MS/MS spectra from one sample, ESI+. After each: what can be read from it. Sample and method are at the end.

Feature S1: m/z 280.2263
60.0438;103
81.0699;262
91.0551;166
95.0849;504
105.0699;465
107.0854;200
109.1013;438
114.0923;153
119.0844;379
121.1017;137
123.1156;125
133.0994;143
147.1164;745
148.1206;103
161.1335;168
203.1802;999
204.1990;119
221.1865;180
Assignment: By mass alone: 147.1164 C11H15+, 105.0699 C8H9+, 95.0849 C7H11+. Retention 11.1 min.

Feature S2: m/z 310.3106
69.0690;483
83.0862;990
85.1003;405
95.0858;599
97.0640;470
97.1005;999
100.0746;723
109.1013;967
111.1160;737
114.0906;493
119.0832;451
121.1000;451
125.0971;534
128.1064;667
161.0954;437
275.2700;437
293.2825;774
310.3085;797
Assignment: The ion is C20H40NO+. A better scan would help confirm this. Retention 11.1 min.

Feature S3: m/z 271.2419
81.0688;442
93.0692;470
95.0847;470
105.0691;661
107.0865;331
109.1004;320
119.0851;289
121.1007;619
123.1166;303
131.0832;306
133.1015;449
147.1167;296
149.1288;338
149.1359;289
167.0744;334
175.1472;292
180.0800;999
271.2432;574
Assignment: Fragments: 121.1007 C9H13+, 105.0691 C8H9+, 95.0847 C7H11+, 93.0692 C7H9+. The ion is C20H31+. Retention 11.1 min.

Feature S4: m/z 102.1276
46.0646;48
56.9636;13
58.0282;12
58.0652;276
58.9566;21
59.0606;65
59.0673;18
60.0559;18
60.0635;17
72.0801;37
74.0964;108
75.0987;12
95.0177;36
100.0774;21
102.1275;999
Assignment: Mass differences fit C2H4 to 74.0964, C4H8 to 46.0646. [M+H]+ of C6H15N; best candidate, uncertain: Triethylamine, CCN(CC)CC. Likely class: Organonitrogen compounds. A better scan would help confirm this. Estimated probability 0.61. Retention 11.1 min.
Candidates for C6H15N [M+H]+, with the chance of each: Triethylamine, CCN(CC)CC: 0.61 | something else: 0.39

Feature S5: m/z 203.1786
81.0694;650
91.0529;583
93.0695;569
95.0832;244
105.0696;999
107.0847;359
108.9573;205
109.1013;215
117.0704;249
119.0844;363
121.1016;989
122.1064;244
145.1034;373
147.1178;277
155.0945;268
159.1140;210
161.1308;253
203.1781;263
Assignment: Peaks explained: 121.1016 C9H13+, 105.0696 C8H9+, 93.0695 C7H9+, 81.0694 C6H9+. The ion is C15H23+. Retention 11.1 min.

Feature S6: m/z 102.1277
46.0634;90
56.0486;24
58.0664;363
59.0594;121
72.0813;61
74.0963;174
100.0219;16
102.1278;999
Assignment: Mass differences fit C2H4 to 74.0963. The ion is C6H16N+. A better scan would help confirm this. Retention 11.2 min.

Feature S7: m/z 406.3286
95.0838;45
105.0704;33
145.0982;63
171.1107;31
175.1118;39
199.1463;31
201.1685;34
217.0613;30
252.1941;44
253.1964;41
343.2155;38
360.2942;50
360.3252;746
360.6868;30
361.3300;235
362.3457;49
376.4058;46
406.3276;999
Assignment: Best ion formula, uncertain: C23H45NNaO3+. This ion alone may not settle the call. Retention 11.2 min.

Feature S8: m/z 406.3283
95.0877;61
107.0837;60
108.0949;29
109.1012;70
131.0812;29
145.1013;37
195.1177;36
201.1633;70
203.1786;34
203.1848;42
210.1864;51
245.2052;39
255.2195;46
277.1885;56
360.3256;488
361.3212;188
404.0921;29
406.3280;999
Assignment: The ion is C23H45NNaO3+. This ion alone may not settle the call. Retention 11.2 min.

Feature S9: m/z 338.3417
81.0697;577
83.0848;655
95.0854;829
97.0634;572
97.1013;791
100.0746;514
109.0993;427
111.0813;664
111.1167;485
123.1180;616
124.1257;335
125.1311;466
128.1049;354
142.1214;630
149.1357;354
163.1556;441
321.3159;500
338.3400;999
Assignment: Mass differences fit NH3 to 321.3159. The ion is C22H44NO+. A better scan would help confirm this. Retention 11.2 min.

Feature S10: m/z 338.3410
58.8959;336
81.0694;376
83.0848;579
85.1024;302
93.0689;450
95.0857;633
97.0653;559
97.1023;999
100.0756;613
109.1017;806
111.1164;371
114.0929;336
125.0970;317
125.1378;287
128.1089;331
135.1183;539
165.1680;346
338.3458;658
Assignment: By mass alone: 100.0756 C5H10NO+, 95.0857 C7H11+, 81.0694 C6H9+. Retention 11.2 min.

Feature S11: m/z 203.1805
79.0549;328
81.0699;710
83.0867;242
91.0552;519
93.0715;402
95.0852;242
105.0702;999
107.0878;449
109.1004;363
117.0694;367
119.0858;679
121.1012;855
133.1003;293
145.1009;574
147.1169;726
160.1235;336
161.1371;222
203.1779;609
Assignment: By mass alone: 147.1169 C11H15+, 121.1012 C9H13+, 105.0702 C8H9+. Retention 11.2 min.

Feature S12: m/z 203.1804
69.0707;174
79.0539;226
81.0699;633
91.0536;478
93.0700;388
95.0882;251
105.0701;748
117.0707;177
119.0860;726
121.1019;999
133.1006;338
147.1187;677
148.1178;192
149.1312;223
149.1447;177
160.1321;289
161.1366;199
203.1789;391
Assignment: Mass differences fit C4H8 to 147.1187. By mass alone: 105.0701 C8H9+, 91.0536 C7H7+, 81.0699 C6H9+. Often a marker: 91.0536 (benzyl or tropylium); isomers are possible. Retention 11.3 min.

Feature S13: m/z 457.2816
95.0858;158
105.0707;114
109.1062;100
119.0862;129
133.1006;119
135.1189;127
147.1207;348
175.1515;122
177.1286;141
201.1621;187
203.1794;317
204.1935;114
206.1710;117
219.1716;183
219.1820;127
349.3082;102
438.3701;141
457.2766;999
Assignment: By mass alone: 133.1006 C10H13+, 95.0858 C7H11+. Retention 11.3 min.

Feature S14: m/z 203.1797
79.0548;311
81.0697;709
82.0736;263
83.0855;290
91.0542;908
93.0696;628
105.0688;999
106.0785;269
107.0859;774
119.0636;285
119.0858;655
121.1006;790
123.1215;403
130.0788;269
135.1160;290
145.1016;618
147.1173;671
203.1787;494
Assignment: Mass differences fit C4H8 to 147.1173. Best ion formula, uncertain: C15H23+. A better scan would help confirm this. Estimated probability 0.72. Retention 11.3 min.
Candidates for C15H24O [M+H-H2O]+, with the chance of each: b-Caryophyllene oxide, C=C1CCC2OC2(C)CCC2C1CC2(C)C: 0.17 | something else: 0.83

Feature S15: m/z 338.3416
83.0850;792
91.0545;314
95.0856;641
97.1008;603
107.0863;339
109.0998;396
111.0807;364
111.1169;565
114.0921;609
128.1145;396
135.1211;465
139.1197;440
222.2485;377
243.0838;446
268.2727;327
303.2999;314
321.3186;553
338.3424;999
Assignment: Main product ions: 114.0921 C6H12NO+, 111.1169 C8H15+, 111.0807 C7H11O+, 97.1008 C7H13+, 95.0856 C7H11+, 83.0850 C6H11+. A weak lead: FA 22:1 amide, C22H43NO, [M+H]+. Retention 11.3 min.

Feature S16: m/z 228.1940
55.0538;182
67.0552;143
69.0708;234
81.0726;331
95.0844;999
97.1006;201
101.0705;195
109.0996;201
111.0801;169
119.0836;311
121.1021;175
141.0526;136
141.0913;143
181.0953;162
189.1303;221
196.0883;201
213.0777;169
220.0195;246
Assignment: By mass alone: 111.0801 C7H11O+, 97.1006 C7H13+, 55.0538 C4H7+. Retention 11.3 min.

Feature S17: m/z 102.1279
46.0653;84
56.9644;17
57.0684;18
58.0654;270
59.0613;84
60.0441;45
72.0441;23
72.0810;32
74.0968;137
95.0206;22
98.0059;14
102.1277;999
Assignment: Mass differences fit C2H4 to 74.0968, C4H8 to 46.0653. Best ion formula, uncertain: C6H16N+. This spectrum alone may not be enough to confirm it. Estimated probability 0.65. Retention 11.3 min.
Candidates for C6H15N [M+H]+, with the chance of each: Triethylamine, CCN(CC)CC: 0.44 | something else: 0.56

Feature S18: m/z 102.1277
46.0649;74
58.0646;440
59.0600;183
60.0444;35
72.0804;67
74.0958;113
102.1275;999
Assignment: Mass differences fit C2H4 to 74.0958, C4H8 to 46.0649. Likely Triethylamine, CCN(CC)CC (C6H15N, [M+H]+). Likely class: Organonitrogen compounds. Estimated probability 0.82. Retention 11.4 min.
Candidates for C6H15N [M+H]+, with the chance of each: Triethylamine, CCN(CC)CC: 0.82 | something else: 0.18

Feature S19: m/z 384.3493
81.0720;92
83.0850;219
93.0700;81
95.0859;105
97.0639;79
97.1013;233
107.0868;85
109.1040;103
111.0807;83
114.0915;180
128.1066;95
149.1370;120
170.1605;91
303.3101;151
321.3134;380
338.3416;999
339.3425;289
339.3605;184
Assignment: By mass alone: 114.0915 C6H12NO+, 97.1013 C7H13+, 83.0850 C6H11+. Retention 11.4 min.

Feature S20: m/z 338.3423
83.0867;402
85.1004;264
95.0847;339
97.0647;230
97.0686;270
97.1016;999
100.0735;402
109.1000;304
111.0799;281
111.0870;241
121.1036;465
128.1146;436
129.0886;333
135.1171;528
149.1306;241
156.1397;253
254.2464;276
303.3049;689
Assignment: Mass differences fit H2O + NH3 to 303.3049. By mass alone: 135.1171 C10H15+, 111.0799 C7H11O+, 97.1016 C7H13+. Retention 11.4 min.

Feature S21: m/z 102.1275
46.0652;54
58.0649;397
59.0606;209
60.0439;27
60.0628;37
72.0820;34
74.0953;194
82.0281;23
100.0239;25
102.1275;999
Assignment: Mass differences fit C2H4 to 74.0953, C4H8 to 46.0652. [M+H]+ of C6H15N; best candidate, uncertain: Triethylamine, CCN(CC)CC. This spectrum alone may not be enough to confirm it. Estimated probability 0.58. Retention 11.4 min.
Candidates for C6H15N [M+H]+, with the chance of each: Triethylamine, CCN(CC)CC: 0.58 | something else: 0.42

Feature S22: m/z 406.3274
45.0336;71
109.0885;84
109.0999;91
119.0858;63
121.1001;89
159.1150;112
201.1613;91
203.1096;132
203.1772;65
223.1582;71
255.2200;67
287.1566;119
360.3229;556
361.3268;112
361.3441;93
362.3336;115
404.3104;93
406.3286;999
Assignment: Mass differences fit CH2O2 to 360.3229. Likely formula C23H45NO3 ([M+Na]+, ion C23H45NNaO3+). This ion alone may not settle the call. Estimated probability 0.75. Retention 11.4 min.

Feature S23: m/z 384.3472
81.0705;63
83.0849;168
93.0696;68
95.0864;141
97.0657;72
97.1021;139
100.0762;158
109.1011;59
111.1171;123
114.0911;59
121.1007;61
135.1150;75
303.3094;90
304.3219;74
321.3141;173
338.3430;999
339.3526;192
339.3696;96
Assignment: Mass differences fit CH2O2 to 338.3430. The ion is C23H46NO3+. Retention 11.4 min.

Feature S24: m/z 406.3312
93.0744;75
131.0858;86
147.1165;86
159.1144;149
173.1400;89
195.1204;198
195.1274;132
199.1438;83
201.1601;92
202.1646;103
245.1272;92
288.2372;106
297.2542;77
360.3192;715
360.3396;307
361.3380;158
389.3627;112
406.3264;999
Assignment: By mass alone: 147.1165 C11H15+, 131.0858 C10H11+. Retention 11.4 min.

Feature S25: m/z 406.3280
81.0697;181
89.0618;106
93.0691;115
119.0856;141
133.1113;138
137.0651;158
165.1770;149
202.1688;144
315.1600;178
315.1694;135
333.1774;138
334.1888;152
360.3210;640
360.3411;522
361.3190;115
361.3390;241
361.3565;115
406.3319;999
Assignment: By mass alone: 119.0856 C9H11+, 81.0697 C6H9+. Retention 11.4 min.

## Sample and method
Species: Dictyotales
Acquired on: UHPLC-ESI-MS qTof
Study design: Metabolomic profiles of a worldwide collection of brown algae of the order Dictyotales were acquired to link chemistry to phylogeny and environment. Runs are individual algal specimens plus methanol blanks.
Preparation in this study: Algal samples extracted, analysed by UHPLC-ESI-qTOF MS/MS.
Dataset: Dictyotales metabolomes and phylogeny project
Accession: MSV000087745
